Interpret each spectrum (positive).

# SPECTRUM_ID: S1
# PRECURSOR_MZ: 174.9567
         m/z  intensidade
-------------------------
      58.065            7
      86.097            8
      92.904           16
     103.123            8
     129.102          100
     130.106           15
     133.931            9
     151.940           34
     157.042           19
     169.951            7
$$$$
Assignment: Reads as inorganic or metal-containing ion. A better scan would help confirm this. RT 6.8 min.

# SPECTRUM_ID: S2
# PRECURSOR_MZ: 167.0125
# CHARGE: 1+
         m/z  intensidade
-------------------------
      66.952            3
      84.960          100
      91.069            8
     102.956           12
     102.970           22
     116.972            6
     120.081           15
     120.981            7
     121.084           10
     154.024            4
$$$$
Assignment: Probably not a sample metabolite as such: calcium adduct ion, CaC5H7N2O2+. RT 7.2 min.

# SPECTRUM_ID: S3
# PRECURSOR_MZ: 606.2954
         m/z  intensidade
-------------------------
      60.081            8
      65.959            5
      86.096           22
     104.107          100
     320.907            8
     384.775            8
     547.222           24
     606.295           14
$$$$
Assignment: Likely the lipid LPC 22:6 (C30H50NO7P, [M+K]+). Another ion of the same compound would help confirm this. RT 7.3 min.
Peaks:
  606.295 precursor
  547.222 C27H41KO7P+ (C3H9N lost)
  104.107 C5H14NO+
  86.096 C5H12N+
  60.081 C3H10N+

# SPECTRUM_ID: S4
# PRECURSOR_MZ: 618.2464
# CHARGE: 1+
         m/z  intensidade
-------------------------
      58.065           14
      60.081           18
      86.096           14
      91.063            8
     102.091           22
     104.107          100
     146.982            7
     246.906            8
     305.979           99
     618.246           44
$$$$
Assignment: By mass alone: 104.107 C5H14NO+, 102.091 C5H12NO+, 86.096 C5H12N+, 60.081 C3H10N+, 58.065 C3H8N+. Often a marker: 104.107 (choline); isomers are possible. RT 7.5 min.

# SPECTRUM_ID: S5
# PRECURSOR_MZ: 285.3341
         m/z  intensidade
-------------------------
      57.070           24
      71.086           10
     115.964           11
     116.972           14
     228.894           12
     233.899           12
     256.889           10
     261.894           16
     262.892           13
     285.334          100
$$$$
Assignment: Composition C19H42N+; not identified further. What was isolated is the M+1 isotope of that ion. RT 7.5 min.

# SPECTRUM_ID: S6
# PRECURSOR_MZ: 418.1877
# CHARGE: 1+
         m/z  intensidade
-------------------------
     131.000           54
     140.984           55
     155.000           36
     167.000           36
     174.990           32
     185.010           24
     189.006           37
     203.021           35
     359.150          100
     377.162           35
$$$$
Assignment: Reads as metal adduct ion. RT 7.6 min.

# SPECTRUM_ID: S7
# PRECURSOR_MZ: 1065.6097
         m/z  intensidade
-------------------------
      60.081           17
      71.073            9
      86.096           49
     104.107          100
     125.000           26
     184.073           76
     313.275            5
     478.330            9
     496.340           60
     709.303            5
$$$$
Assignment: By mass alone: 104.107 C5H14NO+, 86.096 C5H12N+, 60.081 C3H10N+. Often a marker: 104.107 (choline); isomers are possible. RT 7.6 min.

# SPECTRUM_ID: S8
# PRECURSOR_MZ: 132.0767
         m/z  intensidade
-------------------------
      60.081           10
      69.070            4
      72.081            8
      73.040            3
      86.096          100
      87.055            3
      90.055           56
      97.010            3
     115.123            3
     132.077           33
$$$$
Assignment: Composition C4H10N3O2+; not identified further. RT 8.6 min.

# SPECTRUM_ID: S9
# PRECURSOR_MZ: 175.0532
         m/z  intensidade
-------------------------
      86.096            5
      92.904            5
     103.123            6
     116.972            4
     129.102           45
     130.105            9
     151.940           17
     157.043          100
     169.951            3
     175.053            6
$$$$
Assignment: Neutral losses: H2O to 157.043. RT 9.0 min.

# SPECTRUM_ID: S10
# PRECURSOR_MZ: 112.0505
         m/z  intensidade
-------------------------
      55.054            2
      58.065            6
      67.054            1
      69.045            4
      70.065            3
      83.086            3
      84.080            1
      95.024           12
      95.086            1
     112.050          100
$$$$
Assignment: Likely Cytosine, N=c1ccnc(O)[nH]1 (C4H5N3O, [M+H]+). Class: Diazines. RT 9.0 min.
Peaks:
  112.050 precursor
  95.024 C4H3N2O+ (NH3 lost)
  69.045 C3H5N2+ (HNCO lost)
Possible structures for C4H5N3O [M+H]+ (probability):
  Cytosine, N=c1ccnc(O)[nH]1 74%
  other 26%

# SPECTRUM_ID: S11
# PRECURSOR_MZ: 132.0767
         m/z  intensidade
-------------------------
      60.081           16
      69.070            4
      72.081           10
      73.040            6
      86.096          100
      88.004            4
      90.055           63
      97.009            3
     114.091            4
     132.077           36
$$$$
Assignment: Composition C4H10N3O2+; not identified further. RT 9.1 min.

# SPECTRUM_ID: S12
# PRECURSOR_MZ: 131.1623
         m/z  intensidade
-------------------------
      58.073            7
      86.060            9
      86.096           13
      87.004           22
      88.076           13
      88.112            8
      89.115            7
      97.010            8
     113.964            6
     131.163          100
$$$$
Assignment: Composition C8H20N+; not identified further. What was isolated is the M+1 isotope of that ion. RT 9.2 min.

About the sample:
Organism: Mus musculus
MS platform: Q Exactive
Material: feces
Genotype: Baat knockout
Extract: 70% methanol
Title: BAAT knockout mouse metabolome
Accession: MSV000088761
